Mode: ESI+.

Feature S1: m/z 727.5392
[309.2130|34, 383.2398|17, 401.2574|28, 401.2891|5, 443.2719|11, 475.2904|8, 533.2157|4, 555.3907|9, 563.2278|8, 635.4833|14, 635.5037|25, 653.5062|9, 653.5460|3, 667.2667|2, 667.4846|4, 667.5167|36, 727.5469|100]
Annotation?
Precursor loses C2H4O2 to 667.5167. Ranked ion formulas (unconfirmed): C40H76N2O7P+ (score 0.11, explains 88%). Observed at 3.2 min.

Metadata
Organism listed for the study: Homo sapiens
Dataset: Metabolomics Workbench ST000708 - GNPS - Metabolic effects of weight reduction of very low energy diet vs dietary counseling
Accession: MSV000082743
